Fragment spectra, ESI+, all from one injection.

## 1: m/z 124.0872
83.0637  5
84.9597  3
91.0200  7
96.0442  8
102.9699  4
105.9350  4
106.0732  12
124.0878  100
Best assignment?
Best ion formula, uncertain: C6H10N3+. RT 3.4 min.

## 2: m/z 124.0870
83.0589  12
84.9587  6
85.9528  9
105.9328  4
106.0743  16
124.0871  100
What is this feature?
Best ion formula, uncertain: C6H10N3+. RT 3.3 min.

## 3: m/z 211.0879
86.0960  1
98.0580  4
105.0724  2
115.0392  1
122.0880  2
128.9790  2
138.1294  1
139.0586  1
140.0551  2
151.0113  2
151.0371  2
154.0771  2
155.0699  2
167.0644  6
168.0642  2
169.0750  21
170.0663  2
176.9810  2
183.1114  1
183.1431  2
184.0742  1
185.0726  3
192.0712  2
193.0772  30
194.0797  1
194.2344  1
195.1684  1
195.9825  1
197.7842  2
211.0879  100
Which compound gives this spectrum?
C13H11N2O+; most likely C13H10N2O as [M+H]+. No structure assigned. This scan alone may not settle the call. Confidence 0.87. RT 3.4 min.
Fragment ions: 169.0750 C11H9N2+ (C2H2O lost) | 193.0772 C13H9N2+ (H2O lost) | 211.0879 C13H11N2O+ (precursor)
Candidates for C13H10N2O [M+H]+, with the chance of each: 38% 1-acetyl beta carboline, CC(=O)c1nccc2c1[nH]c1ccccc12 | 3% 1-(9H-pyrido[3,4-b]indol-3-yl)ethanone, CC(=O)c1cc2c(cn1)[nH]c1ccccc12 | 59% other

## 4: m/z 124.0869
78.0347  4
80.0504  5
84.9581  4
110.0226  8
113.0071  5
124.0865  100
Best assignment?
C6H10N3+; most likely C6H9N3 as [M+H]+. No structure assigned. RT 3.4 min.

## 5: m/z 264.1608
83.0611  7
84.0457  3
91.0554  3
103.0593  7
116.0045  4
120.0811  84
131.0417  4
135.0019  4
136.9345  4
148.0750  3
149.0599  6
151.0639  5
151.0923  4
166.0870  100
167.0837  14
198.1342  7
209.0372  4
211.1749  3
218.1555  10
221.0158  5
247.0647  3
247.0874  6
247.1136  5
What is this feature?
[M+H]+ of C15H21NO3; a weak lead is Phe-C6:0, CCCCCC(=O)NC(Cc1ccccc1)C(=O)O or something close to it. Class: Carboxylic acids and derivatives. This scan alone may not settle the call. Confidence 0.64. RT 3.3 min.
Fragment ions: 120.0811 C8H10N+ (C7H12O3 lost) | 149.0599 C9H9O2+ (C6H13NO lost) | 166.0870 C9H12NO2+ (C6H10O lost) | 218.1555 C14H20NO+ (CH2O2 lost)
Candidates for C15H21NO3 [M+H]+, with the chance of each: 38% Phe-C6:0, CCCCCC(=O)NC(Cc1ccccc1)C(=O)O | 19% 2-(4-methylpentanoylamino)-3-phenylpropanoic acid, CC(C)CCC(=O)NC(Cc1ccccc1)C(=O)O | 43% other

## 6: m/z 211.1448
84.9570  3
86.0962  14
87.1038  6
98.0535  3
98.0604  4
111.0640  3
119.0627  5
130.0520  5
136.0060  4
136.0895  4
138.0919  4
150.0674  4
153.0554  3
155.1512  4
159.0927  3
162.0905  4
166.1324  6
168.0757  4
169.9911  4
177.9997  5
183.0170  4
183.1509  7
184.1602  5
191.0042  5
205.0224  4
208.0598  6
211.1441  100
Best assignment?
Best ion formula, uncertain: C11H19N2O2+. RT 3.3 min.

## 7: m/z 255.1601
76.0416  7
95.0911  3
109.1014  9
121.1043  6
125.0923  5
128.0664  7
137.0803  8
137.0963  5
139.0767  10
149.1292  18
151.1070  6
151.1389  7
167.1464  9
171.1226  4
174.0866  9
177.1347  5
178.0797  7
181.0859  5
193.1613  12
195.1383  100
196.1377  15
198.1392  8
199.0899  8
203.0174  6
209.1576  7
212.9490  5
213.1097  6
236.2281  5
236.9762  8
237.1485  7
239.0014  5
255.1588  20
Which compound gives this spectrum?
C14H23O4+; most likely C14H22O4 as [M+H]+. No structure assigned. Confidence 0.83. RT 3.5 min.
Fragment ions: 109.1014 C8H13+ (C6H10O4 lost) | 137.0803 C5H13O4+ (C9H10 lost) | 137.0963 C9H13O+ (C5H10O3 lost) | 181.0859 C10H13O3+ (C4H10O lost) | 195.1383 C12H19O2+ (C2H4O2 lost) | 237.1485 C14H21O3+ (H2O lost) | 255.1588 C14H23O4+ (precursor)

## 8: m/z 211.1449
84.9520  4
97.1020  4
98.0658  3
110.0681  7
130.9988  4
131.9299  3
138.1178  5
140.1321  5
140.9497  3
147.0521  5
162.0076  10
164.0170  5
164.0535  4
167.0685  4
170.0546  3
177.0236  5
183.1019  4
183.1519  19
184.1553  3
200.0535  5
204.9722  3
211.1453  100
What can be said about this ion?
C11H19N2O2+; most likely C11H18N2O2 as [M+H]+. No structure assigned. RT 3.3 min.

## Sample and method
Mass spectrometer: maXis 4G
Method: direct injection, maXis 4G
Run type: blank
Project: AMG Bloom Attack untreated supernatant
Tags: bloom, bacteria, cultures
Repository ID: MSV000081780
